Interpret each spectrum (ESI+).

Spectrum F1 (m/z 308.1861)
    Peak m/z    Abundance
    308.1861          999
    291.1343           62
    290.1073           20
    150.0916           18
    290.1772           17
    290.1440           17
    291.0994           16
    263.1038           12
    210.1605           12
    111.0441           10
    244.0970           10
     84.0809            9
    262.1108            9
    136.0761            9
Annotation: Composition C17H26NO4+; not identified further. This scan alone may not settle the call. Retention 43 s.

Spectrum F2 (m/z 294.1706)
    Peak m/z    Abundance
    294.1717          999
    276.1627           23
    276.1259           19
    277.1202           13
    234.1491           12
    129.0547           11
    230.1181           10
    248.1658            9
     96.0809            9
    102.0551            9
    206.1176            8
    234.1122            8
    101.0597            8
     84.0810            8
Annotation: Composition C16H24NO4+; not identified further. Retention 40 s.
Peak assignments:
  m/z 84.0810 C5H10N+
  m/z 96.0809 C6H10N+
  m/z 101.0597 C5H9O2+
  m/z 102.0551 C4H8NO2+
  m/z 129.0547 C6H9O3+
  m/z 206.1176 C12H16NO2+ (C4H8O2 lost)
  m/z 230.1181 C14H16NO2+ (C2H8O2 lost)
  m/z 234.1122 C13H16NO3+ (C3H8O lost)
  m/z 234.1491 C14H20NO2+ (C2H4O2 lost)
  m/z 294.1717 C16H24NO4+ (precursor)

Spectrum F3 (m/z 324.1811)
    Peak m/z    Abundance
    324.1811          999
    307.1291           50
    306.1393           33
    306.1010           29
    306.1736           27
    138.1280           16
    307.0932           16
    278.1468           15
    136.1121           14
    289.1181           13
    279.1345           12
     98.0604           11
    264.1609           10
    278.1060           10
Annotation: Best ion formula, uncertain: C17H26NO5+. This scan alone may not settle the call. Retention 41 s.

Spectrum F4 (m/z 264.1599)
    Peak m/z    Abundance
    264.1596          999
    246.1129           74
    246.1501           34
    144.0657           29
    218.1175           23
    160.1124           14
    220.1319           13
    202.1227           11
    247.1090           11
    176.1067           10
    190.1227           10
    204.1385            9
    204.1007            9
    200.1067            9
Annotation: Composition C15H22NO3+; not identified further. Retention 40 s.

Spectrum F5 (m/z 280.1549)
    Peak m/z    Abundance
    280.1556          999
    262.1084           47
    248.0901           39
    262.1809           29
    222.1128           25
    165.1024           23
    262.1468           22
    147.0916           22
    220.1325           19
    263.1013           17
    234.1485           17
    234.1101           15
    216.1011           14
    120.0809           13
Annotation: Best ion formula, uncertain: C15H22NO4+. This scan alone may not settle the call. Retention 41 s.

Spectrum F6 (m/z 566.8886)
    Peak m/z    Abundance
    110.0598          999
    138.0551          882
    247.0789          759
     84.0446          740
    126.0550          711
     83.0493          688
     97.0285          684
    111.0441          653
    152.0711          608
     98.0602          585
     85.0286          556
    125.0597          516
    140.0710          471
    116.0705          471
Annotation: Likely inorganic or metal-containing ion. This scan alone may not settle the call. Retention 38 s.

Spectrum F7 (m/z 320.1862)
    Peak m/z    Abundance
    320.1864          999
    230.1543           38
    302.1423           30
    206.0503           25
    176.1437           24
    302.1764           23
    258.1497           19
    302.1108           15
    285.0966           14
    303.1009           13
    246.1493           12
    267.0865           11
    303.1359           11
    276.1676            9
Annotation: Ion C18H26NO4+, likely [M+H]+ of C18H25NO4; structure open. Retention 42 s.
Peak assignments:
  m/z 176.1437 C12H18N+
  m/z 230.1543 C15H20NO+ (C3H6O3 lost)
  m/z 246.1493 C15H20NO2+ (C3H6O2 lost)
  m/z 258.1497 C16H20NO2+ (C2H6O2 lost)
  m/z 320.1864 C18H26NO4+ (precursor)
Ranked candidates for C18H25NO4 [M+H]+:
  11% CC1=CC2(CCCCN3C(C4CC(C)C(=O)O4)CCC32)OC1=O
  89% other

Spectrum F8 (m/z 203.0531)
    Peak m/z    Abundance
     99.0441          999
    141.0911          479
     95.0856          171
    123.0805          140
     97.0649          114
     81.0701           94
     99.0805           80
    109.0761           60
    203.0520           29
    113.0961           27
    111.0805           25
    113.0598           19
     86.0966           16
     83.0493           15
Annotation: Best ion formula, uncertain: C6H12NaO6+. This scan alone may not settle the call. Retention 39 s.
Peak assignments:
  m/z 99.0441 C5H7O2+
  m/z 203.0520 C6H12NaO6+ (precursor)

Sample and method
Source given for the study: environmental samples
MS platform: Q Exactive
Study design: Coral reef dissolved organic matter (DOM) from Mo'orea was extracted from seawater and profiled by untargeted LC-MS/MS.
Method: Q Exactive LC-MS/MS, PPL extract
Material: seawater DOM (PPL extract)
Setting: coral reef, Mo'orea
Study: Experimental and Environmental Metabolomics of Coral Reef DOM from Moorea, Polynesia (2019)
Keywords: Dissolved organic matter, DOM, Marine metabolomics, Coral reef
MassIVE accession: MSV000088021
